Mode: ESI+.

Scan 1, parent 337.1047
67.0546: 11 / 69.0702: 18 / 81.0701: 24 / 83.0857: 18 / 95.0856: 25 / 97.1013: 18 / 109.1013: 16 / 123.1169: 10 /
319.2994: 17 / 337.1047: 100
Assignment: Likely formula C18H18O5 ([M+Na]+, ion C18H18NaO5+). Confidence 0.81. Retention 7.9 min.
Assigned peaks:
- 337.1047: C18H18NaO5+ precursor
- 109.1013: C8H13+
- 97.1013: C7H13+
- 95.0856: C7H11+
- 83.0857: C6H11+
- 81.0701: C6H9+
- 69.0702: C5H9+
- 67.0546: C5H7+

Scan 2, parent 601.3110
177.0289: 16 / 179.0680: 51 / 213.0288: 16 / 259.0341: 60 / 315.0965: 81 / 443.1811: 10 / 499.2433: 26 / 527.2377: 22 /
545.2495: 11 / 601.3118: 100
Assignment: Likely formula C28H51O10P ([M+Na]+, ion C28H51NaO10P+). Confidence 0.83. Retention 8.0 min.
Assigned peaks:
- 601.3118: C28H51NaO10P+ precursor
- 545.2495: C24H43NaO10P+ (loss of C4H8)
- 527.2377: C24H41NaO9P+ (loss of C4H10O)
- 499.2433: C23H41NaO8P+
- 443.1811: C19H33NaO8P+
- 315.0965: C12H21NaO6P+
- 259.0341: C8H13NaO6P+
- 213.0288: C7H11NaO4P+
- 179.0680: C8H12NaO3+
- 177.0289: C4H11NaO4P+

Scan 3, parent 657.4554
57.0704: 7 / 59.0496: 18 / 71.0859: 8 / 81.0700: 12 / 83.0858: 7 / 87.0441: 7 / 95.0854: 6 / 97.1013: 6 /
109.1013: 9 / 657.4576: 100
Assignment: Small ions: 109.1013 C8H13+, 97.1013 C7H13+, 95.0854 C7H11+, 87.0441 C4H7O2+, 83.0858 C6H11+, 81.0700 C6H9+, 71.0859 C5H11+, 59.0496 C3H7O+, 57.0704 C4H9+. Candidate ion formulas, none certain: C36H65O10+ (77% of fragment height). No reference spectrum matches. Retention 8.0 min.

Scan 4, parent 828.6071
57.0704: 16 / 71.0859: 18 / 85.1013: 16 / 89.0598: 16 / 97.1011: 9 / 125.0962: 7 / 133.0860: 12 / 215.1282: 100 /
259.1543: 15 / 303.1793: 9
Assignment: Small ions: 97.1011 C7H13+, 89.0598 C4H9O2+, 85.1013 C6H13+, 71.0859 C5H11+, 57.0704 C4H9+. No formula scored well. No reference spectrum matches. Retention 7.9 min.

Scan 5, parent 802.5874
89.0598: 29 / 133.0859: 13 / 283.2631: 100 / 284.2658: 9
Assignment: [M+NH4]+ of C40H80O14; probably CCCCCCCCCCCCCCCC(=O)OCCOCCOCCOCCOCCOCCOCCOCCOCCOCCOCCOCCO or a near isomer. Likely class: Fatty Acyls. Confidence 0.72. Retention 8.1 min.
Candidates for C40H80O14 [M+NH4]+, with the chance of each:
- CCCCCCCCCCCCCCCC(=O)OCCOCCOCCOCCOCCOCCOCCOCCOCCOCCOCCOCCO 0.72
- other 0.28
Assigned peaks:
- 283.2631: C18H35O2+
- 89.0598: C4H9O2+

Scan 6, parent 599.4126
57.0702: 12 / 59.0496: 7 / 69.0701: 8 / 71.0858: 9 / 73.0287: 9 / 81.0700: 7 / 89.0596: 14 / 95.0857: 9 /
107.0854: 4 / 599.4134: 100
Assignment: Small ions: 107.0854 C8H11+, 95.0857 C7H11+, 89.0596 C4H9O2+, 81.0700 C6H9+, 73.0287 C3H5O2+, 71.0858 C5H11+, 69.0701 C5H9+, 59.0496 C3H7O+, 57.0702 C4H9+. Candidate ion formulas, none certain: C33H59O9+ (100% of fragment height). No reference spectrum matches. Retention 7.9 min.

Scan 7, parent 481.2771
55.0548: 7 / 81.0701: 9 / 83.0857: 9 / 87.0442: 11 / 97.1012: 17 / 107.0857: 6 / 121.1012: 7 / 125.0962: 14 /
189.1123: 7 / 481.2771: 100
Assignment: Likely formula C24H42O8 ([M+Na]+, ion C24H42NaO8+). Likely class: Carboxylic acids and derivatives. Another ion of the same compound would help confirm this. Confidence 0.86. Retention 8.1 min.
Assigned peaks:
- 481.2771: C24H42NaO8+ precursor
- 189.1123: C9H17O4+
- 107.0857: C8H11+
- 97.1012: C7H13+
- 87.0442: C4H7O2+
- 83.0857: C6H11+
- 81.0701: C6H9+
- 55.0548: C4H7+

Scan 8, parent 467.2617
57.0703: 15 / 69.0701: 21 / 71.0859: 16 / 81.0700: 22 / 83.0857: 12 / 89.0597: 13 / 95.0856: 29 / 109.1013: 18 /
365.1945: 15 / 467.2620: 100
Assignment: Best ion formula, uncertain: C23H40NaO8+. The call may need more than this one scan. Confidence 0.51. Retention 8.1 min.
Assigned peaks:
- 467.2620: C23H40NaO8+ precursor
- 365.1945: C18H30NaO6+
- 109.1013: C8H13+
- 95.0856: C7H11+
- 89.0597: C4H9O2+
- 83.0857: C6H11+
- 81.0700: C6H9+
- 71.0859: C5H11+
- 69.0701: C5H9+
- 57.0703: C4H9+

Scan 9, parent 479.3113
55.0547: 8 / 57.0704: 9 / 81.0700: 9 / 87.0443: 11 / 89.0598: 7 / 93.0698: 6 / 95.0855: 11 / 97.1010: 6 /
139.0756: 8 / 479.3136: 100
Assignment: Best ion formula, uncertain: C29H44NaO4+. Another ion of the same compound would help confirm this. Confidence 0.54. Retention 8.0 min.
Assigned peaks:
- 479.3136: C29H44NaO4+ precursor
- 139.0756: C8H11O2+
- 97.1010: C7H13+
- 95.0855: C7H11+
- 93.0698: C7H9+
- 87.0443: C4H7O2+
- 81.0700: C6H9+
- 57.0704: C4H9+
- 55.0547: C4H7+

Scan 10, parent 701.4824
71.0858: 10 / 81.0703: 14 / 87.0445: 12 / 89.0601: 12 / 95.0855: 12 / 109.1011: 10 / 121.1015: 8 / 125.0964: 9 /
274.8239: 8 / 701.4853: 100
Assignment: Likely formula C36H70O11 ([M+Na]+, ion C36H70NaO11+). Another ion of the same compound would help confirm this. Confidence 0.73. Retention 8.0 min.
Assigned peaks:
- 701.4853: C36H70NaO11+ precursor
- 109.1011: C8H13+
- 95.0855: C7H11+
- 89.0601: C4H9O2+
- 87.0445: C4H7O2+
- 81.0703: C6H9+
- 71.0858: C5H11+

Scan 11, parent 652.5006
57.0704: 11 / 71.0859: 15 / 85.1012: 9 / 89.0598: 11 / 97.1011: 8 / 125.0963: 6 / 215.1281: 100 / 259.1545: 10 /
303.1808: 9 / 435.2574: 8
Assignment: Best ion formula, uncertain: C34H70NO10+. Confidence 0.68. Retention 8.0 min.
Assigned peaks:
- 303.1808: C15H27O6+
- 259.1545: C13H23O5+
- 215.1281: C11H19O4+
- 97.1011: C7H13+
- 85.1012: C6H13+
- 71.0859: C5H11+
- 57.0704: C4H9+

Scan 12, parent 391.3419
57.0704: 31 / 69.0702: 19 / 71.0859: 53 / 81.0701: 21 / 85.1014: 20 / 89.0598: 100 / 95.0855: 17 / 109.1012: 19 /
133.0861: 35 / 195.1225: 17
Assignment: [M+H]+ of C22H46O5; a weak lead is 2-[2-[2-(2-tetradecoxyethoxy)ethoxy]ethoxy]ethanol, CCCCCCCCCCCCCCOCCOCCOCCOCCO or something close to it. Likely class: Organooxygen compounds. Confidence 0.60. Retention 8.0 min.
Candidates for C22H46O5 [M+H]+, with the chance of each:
- 2-[2-[2-(2-tetradecoxyethoxy)ethoxy]ethoxy]ethanol, CCCCCCCCCCCCCCOCCOCCOCCOCCO 0.60
- other 0.40
Assigned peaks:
- 195.1225: C8H19O5+
- 109.1012: C8H13+
- 95.0855: C7H11+
- 85.1014: C6H13+
- 81.0701: C6H9+
- 71.0859: C5H11+
- 69.0702: C5H9+
- 57.0704: C4H9+

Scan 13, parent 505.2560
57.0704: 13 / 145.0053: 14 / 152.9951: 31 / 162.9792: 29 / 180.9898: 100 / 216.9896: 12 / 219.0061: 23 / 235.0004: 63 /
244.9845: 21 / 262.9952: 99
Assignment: Candidate ion formulas, none certain: C24H42O9P+ (97% of fragment height). The first would be C24H41O9P as [M+H]+. If C24H42O9P+: fragment formulas: 262.9952 C8H8O8P+, 244.9845 C8H6O7P+, 235.0004 C7H8O7P+, 219.0061 C7H8O6P+, 216.9896 C7H6O6P+, 180.9898 C4H6O6P+, 162.9792 C4H4O5P+, 152.9951 C3H6O5P+, 145.0053 C5H6O3P+, 57.0704 C4H9+. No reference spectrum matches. Retention 8.1 min.

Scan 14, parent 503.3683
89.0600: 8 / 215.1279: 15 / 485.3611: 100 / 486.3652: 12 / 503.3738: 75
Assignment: Likely formula C29H52O5 ([M+Na]+, ion C29H52NaO5+). Confidence 0.78. Retention 8.1 min.
Assigned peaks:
- 503.3738: C29H52NaO5+ precursor
- 485.3611: C29H50NaO4+ (loss of H2O)
- 215.1279: C11H19O4+

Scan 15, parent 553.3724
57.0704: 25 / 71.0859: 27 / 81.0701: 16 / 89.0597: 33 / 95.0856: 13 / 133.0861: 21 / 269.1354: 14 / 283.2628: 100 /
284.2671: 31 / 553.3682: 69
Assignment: Small ions: 95.0856 C7H11+, 89.0597 C4H9O2+, 81.0701 C6H9+, 71.0859 C5H11+, 57.0704 C4H9+. No formula scored well. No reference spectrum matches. Retention 8.1 min.

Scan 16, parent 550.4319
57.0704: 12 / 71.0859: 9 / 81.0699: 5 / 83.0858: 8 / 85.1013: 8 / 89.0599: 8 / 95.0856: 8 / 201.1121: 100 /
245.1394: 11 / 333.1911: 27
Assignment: Candidate ion formulas, none certain: C29H60NO8+ (91% of fragment height). The first would be C29H56O8 as [M+NH4]+. If C29H60NO8+: peaks explained: 245.1394 C12H21O5+, 201.1121 C10H17O4+, 95.0856 C7H11+, 85.1013 C6H13+, 83.0858 C6H11+, 81.0699 C6H9+, 71.0859 C5H11+, 57.0704 C4H9+. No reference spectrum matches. Retention 8.1 min.

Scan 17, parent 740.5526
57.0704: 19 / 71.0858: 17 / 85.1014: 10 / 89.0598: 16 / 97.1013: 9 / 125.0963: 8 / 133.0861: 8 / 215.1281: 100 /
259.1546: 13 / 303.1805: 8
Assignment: Candidate ion formulas, none certain: C38H78NO12+ (96% of fragment height). If C38H78NO12+: fragment formulas: 303.1805 C15H27O6+, 259.1546 C13H23O5+, 215.1281 C11H19O4+, 97.1013 C7H13+, 89.0598 C4H9O2+, 85.1014 C6H13+, 71.0858 C5H11+, 57.0704 C4H9+. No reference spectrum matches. Retention 8.0 min.

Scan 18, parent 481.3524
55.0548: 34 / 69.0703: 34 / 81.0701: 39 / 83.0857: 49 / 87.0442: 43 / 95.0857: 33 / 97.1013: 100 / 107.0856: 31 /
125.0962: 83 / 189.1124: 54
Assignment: Best ion formula, uncertain: C28H49O6+. Confidence 0.81. Retention 8.0 min.
Assigned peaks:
- 189.1124: C9H17O4+
- 107.0856: C8H11+
- 97.1013: C7H13+
- 95.0857: C7H11+
- 87.0442: C4H7O2+
- 83.0857: C6H11+
- 81.0701: C6H9+
- 69.0703: C5H9+
- 55.0548: C4H7+

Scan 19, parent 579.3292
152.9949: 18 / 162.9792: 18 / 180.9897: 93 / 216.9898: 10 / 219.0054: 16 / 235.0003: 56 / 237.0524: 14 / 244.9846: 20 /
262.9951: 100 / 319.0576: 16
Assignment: Likely formula C28H51O10P ([M+H]+, ion C28H52O10P+). Confidence 0.86. Retention 8.1 min.
Candidates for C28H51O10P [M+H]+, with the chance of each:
- CCCCOC(=O)CC(C(=O)OCCCC)P(=O)(OCCCC)C(CC(=O)OCCCC)C(=O)OCCCC (in silico) 0.18
- other 0.82
Assigned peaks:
- 262.9951: C8H8O8P+
- 244.9846: C8H6O7P+
- 237.0524: C8H14O6P+
- 235.0003: C7H8O7P+
- 219.0054: C7H8O6P+
- 216.9898: C7H6O6P+
- 180.9897: C4H6O6P+
- 162.9792: C4H4O5P+
- 152.9949: C3H6O5P+

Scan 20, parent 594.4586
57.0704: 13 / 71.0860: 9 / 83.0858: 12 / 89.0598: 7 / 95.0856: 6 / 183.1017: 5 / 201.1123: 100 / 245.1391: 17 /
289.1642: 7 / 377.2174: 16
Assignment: Best ion formula, uncertain: C31H64NO9+. Confidence 0.54. Retention 7.9 min.
Candidates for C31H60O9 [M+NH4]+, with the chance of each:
- CCCCCCCCCCCCCOCCOCCOCCOCCOCCOC(=O)CCCCCCC(=O)O (in silico) 0.10
- other 0.90
Assigned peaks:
- 289.1642: C14H25O6+
- 245.1391: C12H21O5+
- 201.1123: C10H17O4+
- 183.1017: C10H15O3+
- 95.0856: C7H11+
- 83.0858: C6H11+
- 71.0860: C5H11+
- 57.0704: C4H9+

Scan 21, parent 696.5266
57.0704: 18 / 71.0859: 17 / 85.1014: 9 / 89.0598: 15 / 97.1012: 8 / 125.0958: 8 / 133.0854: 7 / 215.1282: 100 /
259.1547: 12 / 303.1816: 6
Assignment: Likely formula C36H70O11 ([M+NH4]+, ion C36H74NO11+). Confidence 0.79. Retention 8.0 min.
Candidates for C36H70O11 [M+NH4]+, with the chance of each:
- CCCCCCCCCCCCCOCCOCCOCCOCCOCCOCCOCCOC(=O)CCCCCCCC(=O)O (in silico) 0.12
- other 0.88
Assigned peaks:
- 303.1816: C15H27O6+
- 259.1547: C13H23O5+
- 215.1282: C11H19O4+
- 97.1012: C7H13+
- 89.0598: C4H9O2+
- 85.1014: C6H13+
- 71.0859: C5H11+
- 57.0704: C4H9+

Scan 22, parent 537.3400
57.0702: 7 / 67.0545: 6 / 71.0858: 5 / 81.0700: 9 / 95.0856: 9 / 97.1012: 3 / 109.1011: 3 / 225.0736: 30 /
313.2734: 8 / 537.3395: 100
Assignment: Small ions: 109.1011 C8H13+, 97.1012 C7H13+, 95.0856 C7H11+, 81.0700 C6H9+, 71.0858 C5H11+, 67.0545 C5H7+, 57.0702 C4H9+. Candidate ion formulas, none certain: C28H50NaO8+ (100% of fragment height). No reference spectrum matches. Retention 8.0 min.

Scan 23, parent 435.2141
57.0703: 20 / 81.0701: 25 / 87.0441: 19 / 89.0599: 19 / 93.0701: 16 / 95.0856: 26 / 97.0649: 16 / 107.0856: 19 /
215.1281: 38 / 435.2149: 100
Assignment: Small ions: 107.0856 C8H11+, 97.0649 C6H9O+, 95.0856 C7H11+, 93.0701 C7H9+, 89.0599 C4H9O2+, 87.0441 C4H7O2+, 81.0701 C6H9+, 57.0703 C4H9+. Candidate ion formulas, none certain: C20H36O8P+ (96% of fragment height). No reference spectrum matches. Retention 8.1 min.

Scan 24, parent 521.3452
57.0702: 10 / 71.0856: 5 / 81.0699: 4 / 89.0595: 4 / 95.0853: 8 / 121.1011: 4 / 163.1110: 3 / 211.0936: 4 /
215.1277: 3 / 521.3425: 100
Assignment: Small ions: 95.0853 C7H11+, 89.0595 C4H9O2+, 81.0699 C6H9+, 71.0856 C5H11+, 57.0702 C4H9+. Candidate ion formulas, none certain: C28H50NaO7+ (87% of fragment height). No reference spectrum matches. Retention 8.0 min.

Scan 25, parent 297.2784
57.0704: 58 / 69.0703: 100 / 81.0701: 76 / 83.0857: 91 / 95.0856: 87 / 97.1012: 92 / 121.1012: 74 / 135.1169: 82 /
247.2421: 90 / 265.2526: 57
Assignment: A weak lead: FA 18:1 methyl ester, C19H36O2, [M+H]+. Confidence 0.65. Retention 8.0 min.
Assigned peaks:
- 265.2526: C18H33O+ (loss of CH4O)
- 247.2421: C18H31+ (loss of CH6O2)
- 135.1169: C10H15+
- 97.1012: C7H13+
- 95.0856: C7H11+
- 83.0857: C6H11+
- 81.0701: C6H9+
- 69.0703: C5H9+
- 57.0704: C4H9+

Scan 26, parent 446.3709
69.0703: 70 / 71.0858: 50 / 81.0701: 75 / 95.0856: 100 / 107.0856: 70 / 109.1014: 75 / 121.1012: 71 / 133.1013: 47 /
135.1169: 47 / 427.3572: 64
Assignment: Best ion formula, uncertain: C29H49O3+. The selected precursor is its M+1 isotope peak. Confidence 0.89. Retention 8.1 min.

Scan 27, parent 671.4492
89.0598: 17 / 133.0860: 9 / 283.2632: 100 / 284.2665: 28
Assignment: Small ions: 89.0598 C4H9O2+. Candidate ion formulas, none certain: C33H68O11P+ (77% of fragment height); C38H64NaO8+ (77% of fragment height); C40H63O8+ (77% of fragment height). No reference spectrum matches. Retention 8.1 min.

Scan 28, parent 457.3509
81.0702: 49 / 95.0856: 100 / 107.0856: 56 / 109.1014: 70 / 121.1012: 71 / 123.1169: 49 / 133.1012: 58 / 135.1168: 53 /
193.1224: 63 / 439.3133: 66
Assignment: Likely formula C24H50O6 ([M+Na]+, ion C24H50NaO6+). Likely class: Organooxygen compounds. Another ion of the same compound would help confirm this. Confidence 0.85. Retention 8.0 min.
Assigned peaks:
- 193.1224: C12H17O2+
- 135.1168: C10H15+
- 123.1169: C9H15+
- 109.1014: C8H13+
- 107.0856: C8H11+
- 95.0856: C7H11+
- 81.0702: C6H9+

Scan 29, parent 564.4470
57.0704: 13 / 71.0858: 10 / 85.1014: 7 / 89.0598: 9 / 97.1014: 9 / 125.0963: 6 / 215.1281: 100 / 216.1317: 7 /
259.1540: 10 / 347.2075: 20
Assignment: Likely formula C30H58O8 ([M+NH4]+, ion C30H62NO8+). Confidence 0.79. Retention 8.1 min.
Assigned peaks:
- 259.1540: C13H23O5+
- 215.1281: C11H19O4+
- 97.1014: C7H13+
- 85.1014: C6H13+
- 71.0858: C5H11+
- 57.0704: C4H9+

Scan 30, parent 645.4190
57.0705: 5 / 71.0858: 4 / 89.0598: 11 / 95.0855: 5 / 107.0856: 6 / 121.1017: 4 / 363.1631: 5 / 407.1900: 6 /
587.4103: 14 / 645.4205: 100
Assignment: Likely formula C32H62O11 ([M+Na]+, ion C32H62NaO11+). Another ion of the same compound would help confirm this. Confidence 0.74. Retention 8.1 min.
Assigned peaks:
- 645.4205: C32H62NaO11+ precursor
- 363.1631: C14H28NaO9+
- 107.0856: C8H11+
- 95.0855: C7H11+
- 89.0598: C4H9O2+
- 71.0858: C5H11+
- 57.0705: C4H9+

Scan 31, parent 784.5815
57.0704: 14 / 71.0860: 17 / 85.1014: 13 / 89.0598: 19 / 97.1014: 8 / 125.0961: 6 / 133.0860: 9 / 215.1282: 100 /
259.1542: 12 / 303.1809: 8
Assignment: Best ion formula, uncertain: C40H82NO13+. Confidence 0.50. Retention 7.9 min.
Assigned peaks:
- 303.1809: C15H27O6+
- 259.1542: C13H23O5+
- 215.1282: C11H19O4+
- 97.1014: C7H13+
- 89.0598: C4H9O2+
- 85.1014: C6H13+
- 71.0860: C5H11+
- 57.0704: C4H9+

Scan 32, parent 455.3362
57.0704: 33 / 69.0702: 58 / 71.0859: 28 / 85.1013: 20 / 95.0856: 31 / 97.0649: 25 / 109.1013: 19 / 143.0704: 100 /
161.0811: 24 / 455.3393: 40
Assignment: Candidate ion formulas, none certain: C26H47O6+ (100% of fragment height). The first would be C26H46O6 as [M+H]+. If C26H47O6+: fragment formulas: 161.0811 C7H13O4+, 143.0704 C7H11O3+, 109.1013 C8H13+, 97.0649 C6H9O+, 95.0856 C7H11+, 85.1013 C6H13+, 71.0859 C5H11+, 69.0702 C5H9+, 57.0704 C4H9+. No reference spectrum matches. Retention 8.1 min.

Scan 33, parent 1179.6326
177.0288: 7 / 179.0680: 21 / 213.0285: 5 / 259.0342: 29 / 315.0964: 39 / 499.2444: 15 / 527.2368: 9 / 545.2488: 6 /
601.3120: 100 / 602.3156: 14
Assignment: Best ion formula, uncertain: C56H102NaO20P2+. Another ion of the same compound would help confirm this. Some main peaks are unassigned, so the spectrum may be mixed. Retention 8.1 min.

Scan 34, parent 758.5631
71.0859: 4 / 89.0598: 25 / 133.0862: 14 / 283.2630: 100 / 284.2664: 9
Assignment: [M+NH4]+ of C38H76O13; a weak lead is CCCCCCCCCCCCCCCC(=O)OCCOCCOCCOCCOCCOCCOCCOCCOCCOCCOCCO or something close to it. Confidence 0.68. Retention 8.1 min.
Candidates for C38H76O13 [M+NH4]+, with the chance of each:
- CCCCCCCCCCCCCCCC(=O)OCCOCCOCCOCCOCCOCCOCCOCCOCCOCCOCCO 0.68
- other 0.32
Assigned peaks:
- 283.2630: C18H35O2+
- 89.0598: C4H9O2+
- 71.0859: C5H11+

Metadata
Organism or sample type: Homo sapiens
MS platform: Q Exactive
Method: C18 RP-UHPLC Q Exactive positive
Extract: 90% methanol
Swab type: S3
Material: feces
Project: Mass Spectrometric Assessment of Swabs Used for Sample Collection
